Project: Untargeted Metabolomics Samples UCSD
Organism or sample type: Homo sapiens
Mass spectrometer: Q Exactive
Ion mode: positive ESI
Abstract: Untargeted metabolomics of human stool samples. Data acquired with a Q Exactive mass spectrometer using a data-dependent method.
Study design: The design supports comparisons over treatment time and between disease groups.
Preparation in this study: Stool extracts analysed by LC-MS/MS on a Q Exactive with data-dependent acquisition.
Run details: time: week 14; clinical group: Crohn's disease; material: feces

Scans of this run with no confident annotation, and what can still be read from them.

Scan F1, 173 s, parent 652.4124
1. [89.0598,1.000] (C4H9O2+ (*CCOCCO))
2. [133.0862,0.412] (C6H13O3+ (*CCOCCOCCO))
3. [70.0655,0.188]
4. [86.0966,0.165]
5. [84.0808,0.147]
6. [177.1121,0.100] (C8H17O4+ (*CCOCCOCCOCCO))
7. [565.2358,0.096]
8. [412.2689,0.090]
9. [278.2974,0.085]
10. [417.9660,0.085]
11. [345.1357,0.083]
12. [532.9497,0.082]
13. [587.3928,0.081]
14. [283.2982,0.081]
Call: [M+NH4]+ of C28H58O15, probably HO-PEG14-OH, OCCOCCOCCOCCOCCOCCOCCOCCOCCOCCOCCOCCOCCOCCO. Likely class: Organooxygen compounds. Confidence 0.76.
Structure candidates for C28H58O15 [M+NH4]+, most likely first: 0.76 HO-PEG14-OH, OCCOCCOCCOCCOCCOCCOCCOCCOCCOCCOCCOCCOCCOCCO; 0.24 not listed

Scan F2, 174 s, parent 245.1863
1. [86.0966,1.000] (C5H12N+)
2. [160.0760,0.424]
3. [109.0650,0.239] (C7H9O+)
4. [228.1599,0.221] (C12H22NO3+)
5. [169.0862,0.217]
6. [159.0919,0.167]
7. [188.0709,0.131]
8. [201.1029,0.112]
9. [201.0552,0.089]
10. [124.0872,0.083]
11. [211.1332,0.078]
12. [101.0601,0.057] (C5H9O2+)
13. [147.1172,0.056] (C11H15+)
14. [151.1124,0.054] (C10H15O+)
Call: C12H25N2O3+; most likely C12H24N2O3 as [M+H]+. No structure assigned. Likely class: Carboxylic acids and derivatives. Confidence 0.89.
Structure candidates for C12H24N2O3 [M+H]+, most likely first: 0.16 Leucylleucine, CC(C)CC(N)C(=O)NC(CC(C)C)C(=O)O; 0.07 H-Leu-Ile-OH, CCC(C)C(NC(=O)C(N)CC(C)C)C(=O)O; 0.77 not listed

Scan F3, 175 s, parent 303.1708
1. [180.1023,1.000] (C10H14NO2+)
2. [124.0761,0.278] (C7H10NO+)
3. [90.9767,0.114]
4. [181.1060,0.086]
5. [84.0810,0.075] (C5H10N+)
6. [303.1705,0.062] (precursor)
7. [138.0919,0.061] (C8H12NO+)
8. [174.0666,0.059]
9. [86.0966,0.058] (C5H12N+)
10. [121.0650,0.055] (C8H9O+)
11. [153.0550,0.046] (C8H9O3+)
12. [132.1026,0.034]
Call: Best ion formula, uncertain: C17H23N2O3+. Confidence 0.53.

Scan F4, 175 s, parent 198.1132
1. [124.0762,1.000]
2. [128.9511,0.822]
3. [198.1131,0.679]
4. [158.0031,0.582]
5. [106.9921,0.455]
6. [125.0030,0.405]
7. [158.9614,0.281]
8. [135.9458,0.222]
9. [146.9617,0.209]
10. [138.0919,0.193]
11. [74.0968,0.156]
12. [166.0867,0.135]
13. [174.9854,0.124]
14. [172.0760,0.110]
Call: C10H16NO3+; most likely C10H15NO3 as [M+H]+. No structure assigned. Some main peaks are unassigned, so the spectrum may be mixed.

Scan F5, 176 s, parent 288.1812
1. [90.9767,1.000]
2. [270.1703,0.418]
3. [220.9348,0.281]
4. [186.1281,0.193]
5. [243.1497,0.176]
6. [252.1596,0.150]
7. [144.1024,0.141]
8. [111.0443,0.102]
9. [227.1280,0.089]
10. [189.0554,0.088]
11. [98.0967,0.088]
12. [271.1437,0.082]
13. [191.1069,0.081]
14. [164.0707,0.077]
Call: C14H26NO5+; most likely C14H25NO5 as [M+H]+. No structure assigned. Some main peaks are unassigned, so the spectrum may be mixed.

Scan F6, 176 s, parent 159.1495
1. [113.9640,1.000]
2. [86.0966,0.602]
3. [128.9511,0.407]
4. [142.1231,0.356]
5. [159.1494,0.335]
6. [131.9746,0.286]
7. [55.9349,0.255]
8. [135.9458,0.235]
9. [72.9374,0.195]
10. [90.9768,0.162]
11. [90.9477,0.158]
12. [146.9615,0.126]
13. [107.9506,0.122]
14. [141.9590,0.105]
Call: [M+H]+ of C8H18N2O, probably C3:0 Cadaverine, CCC(=O)NCCCCCN. Some main peaks are unassigned, so the spectrum may be mixed.

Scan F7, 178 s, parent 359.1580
1. [359.1580,1.000] (precursor)
2. [204.0636,0.494] (C9H11NNaO3+)
3. [86.0966,0.465] (C5H12N+)
4. [187.1446,0.222] (C9H19N2O2+)
5. [181.0237,0.200]
6. [199.1812,0.166]
7. [91.0543,0.094] (C7H7+)
8. [206.0427,0.079] (C8H9NNaO4+)
9. [146.0581,0.060] (C7H9NNaO+)
10. [205.0665,0.056]
11. [84.0808,0.050] (C5H10N+)
12. [221.0662,0.046]
13. [101.0710,0.038] (C4H9N2O+)
14. [87.9818,0.035]
Call: C17H24N2NaO5+; most likely C17H24N2O5 as [M+Na]+. No structure assigned. A better scan would help confirm this. Confidence 0.75.

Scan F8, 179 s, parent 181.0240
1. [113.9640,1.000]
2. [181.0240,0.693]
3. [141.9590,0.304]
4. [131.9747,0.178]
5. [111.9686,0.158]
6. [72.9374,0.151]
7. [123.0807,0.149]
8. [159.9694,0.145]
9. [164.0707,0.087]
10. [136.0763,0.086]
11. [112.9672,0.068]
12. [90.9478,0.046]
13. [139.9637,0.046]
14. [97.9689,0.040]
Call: Reads as inorganic or metal-containing ion. Confidence 0.80.

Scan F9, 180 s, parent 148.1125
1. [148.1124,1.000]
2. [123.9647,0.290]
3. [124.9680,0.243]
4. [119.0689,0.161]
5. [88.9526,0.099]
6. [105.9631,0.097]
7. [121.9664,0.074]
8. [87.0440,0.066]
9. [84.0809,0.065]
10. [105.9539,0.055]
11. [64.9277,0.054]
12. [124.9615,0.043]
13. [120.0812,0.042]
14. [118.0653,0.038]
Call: Best ion formula, uncertain: C10H14N+.

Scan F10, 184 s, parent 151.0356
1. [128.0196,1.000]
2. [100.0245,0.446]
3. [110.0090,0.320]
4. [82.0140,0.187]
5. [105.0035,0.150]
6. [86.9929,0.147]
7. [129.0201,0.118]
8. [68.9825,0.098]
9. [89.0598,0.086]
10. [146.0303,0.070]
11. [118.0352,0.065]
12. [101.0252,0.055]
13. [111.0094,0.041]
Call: Reads as magnesium adduct ion (MgC5H7N2O2+). Confidence 0.79.

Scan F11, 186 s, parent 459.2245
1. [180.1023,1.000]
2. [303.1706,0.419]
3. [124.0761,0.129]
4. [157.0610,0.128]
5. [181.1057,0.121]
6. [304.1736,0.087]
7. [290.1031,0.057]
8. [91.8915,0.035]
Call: Low-mass fragments fit 157.0610 C6H9N2O3+, 124.0761 C7H10NO+. Tentative formulas, best first: C23H31N4O6+ (score 0.44, explains 90%).

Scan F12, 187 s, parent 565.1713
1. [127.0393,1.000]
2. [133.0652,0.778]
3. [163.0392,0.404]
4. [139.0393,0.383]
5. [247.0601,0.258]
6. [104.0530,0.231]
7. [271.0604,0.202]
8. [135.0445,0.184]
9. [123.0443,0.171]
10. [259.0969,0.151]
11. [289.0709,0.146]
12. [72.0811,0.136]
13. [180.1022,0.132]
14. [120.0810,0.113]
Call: Low-mass fragments fit 139.0393 C7H7O3+, 127.0393 C6H7O3+, 123.0443 C7H7O2+, 120.0810 C8H10N+, 72.0811 C4H10N+.

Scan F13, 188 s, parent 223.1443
1. [195.1498,1.000] (C11H19N2O+)
2. [136.1125,0.474] (C9H14N+)
3. [153.1389,0.373] (C9H17N2+)
4. [141.9589,0.344]
5. [113.9639,0.249]
6. [159.9693,0.118]
7. [196.1529,0.113]
8. [200.9729,0.107]
9. [155.9748,0.092]
10. [137.9647,0.067]
11. [86.0967,0.067] (C5H12N+)
12. [223.1444,0.065] (precursor)
13. [181.1340,0.060] (C10H17N2O+)
14. [177.9567,0.057]
Call: Best ion formula, uncertain: C12H19N2O2+. Confidence 0.75.

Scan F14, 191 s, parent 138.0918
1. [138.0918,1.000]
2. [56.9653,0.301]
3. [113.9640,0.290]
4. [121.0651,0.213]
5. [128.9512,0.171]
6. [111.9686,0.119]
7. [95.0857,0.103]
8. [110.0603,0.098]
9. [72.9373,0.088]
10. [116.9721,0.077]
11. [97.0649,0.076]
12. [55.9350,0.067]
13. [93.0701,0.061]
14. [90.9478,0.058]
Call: Best ion formula, uncertain: C8H12NO+.

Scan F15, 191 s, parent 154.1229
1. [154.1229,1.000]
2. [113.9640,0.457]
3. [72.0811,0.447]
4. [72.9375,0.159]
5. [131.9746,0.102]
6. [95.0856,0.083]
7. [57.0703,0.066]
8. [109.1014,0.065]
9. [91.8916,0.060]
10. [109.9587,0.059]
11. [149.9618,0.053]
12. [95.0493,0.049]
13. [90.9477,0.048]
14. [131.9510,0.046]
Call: C9H16NO+; most likely C9H15NO as [M+H]+. No structure assigned.

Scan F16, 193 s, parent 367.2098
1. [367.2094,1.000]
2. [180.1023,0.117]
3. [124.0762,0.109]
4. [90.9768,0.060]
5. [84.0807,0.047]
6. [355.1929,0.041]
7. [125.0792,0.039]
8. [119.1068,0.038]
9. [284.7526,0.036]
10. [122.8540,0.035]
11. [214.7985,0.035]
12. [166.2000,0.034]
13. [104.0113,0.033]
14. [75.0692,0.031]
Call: Low-mass fragments fit 124.0762 C7H10NO+, 119.1068 C6H15O2+, 84.0807 C5H10N+.

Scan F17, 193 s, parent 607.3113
1. [359.1602,1.000] (C19H23N2O5+)
2. [180.1022,0.269] (C10H14NO2+)
3. [360.1639,0.209]
4. [358.1528,0.157] (C19H22N2O5+•)
5. [84.0810,0.154] (C5H10N+)
6. [482.2301,0.147] (C26H32N3O6+)
7. [91.8908,0.108]
8. [331.1651,0.093] (C18H23N2O4+)
9. [450.2027,0.083] (C25H28N3O5+)
10. [86.0968,0.083] (C5H12N+)
11. [449.0042,0.077]
12. [319.1232,0.074] (C23H15N2+)
13. [424.7719,0.074]
14. [332.1705,0.072] (C15H26NO7+)
Call: C33H43N4O7+; most likely C33H42N4O7 as [M+H]+. No structure assigned. Likely class: Tetrapyrroles and derivatives. A better scan would help confirm this. Confidence 0.80.

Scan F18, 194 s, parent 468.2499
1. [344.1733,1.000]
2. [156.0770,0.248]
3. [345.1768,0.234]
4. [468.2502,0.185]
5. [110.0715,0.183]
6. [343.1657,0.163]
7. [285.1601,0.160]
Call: Low-mass fragments fit 156.0770 C6H10N3O2+, 110.0715 C5H8N3+.

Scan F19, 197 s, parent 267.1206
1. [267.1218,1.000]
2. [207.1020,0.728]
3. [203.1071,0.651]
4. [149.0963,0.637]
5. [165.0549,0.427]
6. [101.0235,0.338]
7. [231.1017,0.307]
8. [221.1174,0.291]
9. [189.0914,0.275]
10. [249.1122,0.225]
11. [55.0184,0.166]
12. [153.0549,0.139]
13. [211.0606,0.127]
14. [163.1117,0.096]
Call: Low-mass fragments fit 101.0235 C4H5O3+, 55.0184 C3H3O+.

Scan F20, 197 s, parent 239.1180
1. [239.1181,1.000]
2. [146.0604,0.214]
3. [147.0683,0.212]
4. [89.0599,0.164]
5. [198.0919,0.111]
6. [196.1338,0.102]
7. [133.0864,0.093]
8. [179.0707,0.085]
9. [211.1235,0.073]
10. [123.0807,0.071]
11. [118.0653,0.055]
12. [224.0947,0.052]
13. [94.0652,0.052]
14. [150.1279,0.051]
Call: Reads as calcium adduct ion (CaC9H19N4O+). Confidence 0.51.

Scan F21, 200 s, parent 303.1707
1. [180.1023,1.000] (C10H14NO2+)
2. [124.0761,0.265] (C7H10NO+)
3. [90.9768,0.125]
4. [181.1056,0.084]
5. [257.1291,0.054] (C15H17N2O2+)
6. [285.1245,0.048]
7. [303.1713,0.037] (precursor)
8. [138.0920,0.034]
9. [258.0775,0.031]
Call: Best ion formula, uncertain: C17H23N2O3+. Confidence 0.53.

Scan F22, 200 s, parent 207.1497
1. [134.0968,1.000] (C9H12N+)
2. [84.9599,0.153]
3. [135.1001,0.101]
4. [148.1124,0.046] (C10H14N+)
5. [125.9866,0.042]
6. [143.9971,0.033]
Call: C12H19N2O+; most likely C12H18N2O as [M+H]+. No structure assigned. Confidence 0.82.
Structure candidates for C12H18N2O [M+H]+, most likely first: 0.12 N,N-dimethyl-2-(methylamino)-3-phenylpropanamide, CNC(Cc1ccccc1)C(=O)N(C)C; 0.88 not listed

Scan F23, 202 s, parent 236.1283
1. [120.0811,1.000] (C8H10N+)
2. [166.0866,0.574] (C9H12NO2+)
3. [209.1652,0.439]
4. [136.1125,0.213] (C9H14N+)
5. [153.1389,0.191]
6. [139.1233,0.140]
7. [71.0495,0.091] (C4H7O+)
8. [167.0900,0.079]
9. [121.0845,0.077]
10. [122.0967,0.071] (C8H12N+)
11. [72.0811,0.061] (C4H10N+)
12. [181.1339,0.046]
13. [194.1180,0.044] (C11H16NO2+)
14. [190.1234,0.039]
Call: [M+H]+ of C13H17NO3; best candidate, uncertain: Phe-C4:0, CCCC(=O)NC(Cc1ccccc1)C(=O)O. Likely class: Carboxylic acids and derivatives. Confidence 0.69.
Structure candidates for C13H17NO3 [M+H]+, most likely first: 0.69 Phe-C4:0, CCCC(=O)NC(Cc1ccccc1)C(=O)O; 0.05 2-(2-methylpropanoylamino)-3-phenylpropanoic acid, CC(C)C(=O)NC(Cc1ccccc1)C(=O)O; 0.26 not listed

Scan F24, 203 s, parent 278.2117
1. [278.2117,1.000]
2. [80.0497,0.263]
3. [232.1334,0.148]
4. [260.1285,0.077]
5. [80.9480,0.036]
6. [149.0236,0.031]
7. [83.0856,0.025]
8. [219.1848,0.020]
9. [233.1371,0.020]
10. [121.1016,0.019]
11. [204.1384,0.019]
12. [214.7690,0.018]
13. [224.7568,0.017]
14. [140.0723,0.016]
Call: Best ion formula, uncertain: C17H28NO2+.

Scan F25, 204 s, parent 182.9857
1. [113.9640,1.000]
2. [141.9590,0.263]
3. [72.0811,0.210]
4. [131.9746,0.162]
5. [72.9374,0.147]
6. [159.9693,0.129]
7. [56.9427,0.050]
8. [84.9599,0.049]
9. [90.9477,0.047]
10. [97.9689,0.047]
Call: Reads as inorganic or metal-containing ion. Confidence 0.80.

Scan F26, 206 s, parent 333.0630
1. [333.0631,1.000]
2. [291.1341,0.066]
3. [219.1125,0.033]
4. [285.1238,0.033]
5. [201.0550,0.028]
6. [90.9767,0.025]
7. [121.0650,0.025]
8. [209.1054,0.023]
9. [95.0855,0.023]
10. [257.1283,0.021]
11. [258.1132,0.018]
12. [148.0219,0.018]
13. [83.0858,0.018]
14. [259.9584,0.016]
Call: The ion is C12H14N4NaO4S+. Another ion of the same compound would help confirm this.

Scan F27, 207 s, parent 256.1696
1. [167.0858,1.000] (C13H11+)
2. [168.0892,0.180]
3. [89.0598,0.128]
4. [133.0862,0.065]
5. [113.0599,0.062]
6. [221.1539,0.052]
7. [239.1491,0.052]
8. [97.0649,0.039]
9. [158.9282,0.038]
10. [238.1807,0.035]
11. [239.1639,0.035]
12. [232.9282,0.034]
Call: Best ion formula, uncertain: C17H22NO+. Confidence 0.72.

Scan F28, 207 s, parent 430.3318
1. [430.3319,1.000] (precursor)
2. [128.0710,0.223] (C6H10NO2+)
3. [59.0496,0.092] (C3H7O+)
4. [89.0598,0.062]
5. [193.1229,0.053] (C12H17O2+)
6. [120.0659,0.049] (C4H10NO3+)
7. [226.9519,0.044]
8. [90.9766,0.042]
9. [100.0758,0.039] (C5H10NO+)
10. [81.0337,0.037] (C5H5O+)
11. [161.1327,0.037] (C12H17+)
12. [158.9645,0.031]
13. [102.0551,0.030] (C4H8NO2+)
14. [91.8904,0.028]
Call: Best ion formula, uncertain: C27H44NO3+. Confidence 0.82.

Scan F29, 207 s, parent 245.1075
1. [245.1076,1.000] (precursor)
2. [218.0967,0.151] (C16H12N+)
3. [124.0871,0.026]
4. [71.0494,0.022]
5. [169.0861,0.019]
6. [217.0891,0.019] (C16H11N+•)
7. [219.1014,0.018]
8. [109.0650,0.017]
9. [227.2013,0.016]
10. [81.0701,0.015]
11. [123.1171,0.013]
12. [86.0965,0.012]
13. [107.0857,0.010]
14. [109.1015,0.010]
Call: Best ion formula, uncertain: C17H13N2+. Confidence 0.54.
Structure candidates for C17H12N2 [M+H]+, most likely first: 0.19 C1=Cc2cc3ccccc3n2-c2ccccc2C=N1; 0.06 4-(azepin-1-yl)naphthalene-1-carbonitrile, N#Cc1ccc(N2C=CC=CC=C2)c2ccccc12; 0.04 5-(1H-phenalen-1-yl)pyrimidine, C1=CC(c2cncnc2)c2cccc3cccc1c23; 0.71 not listed
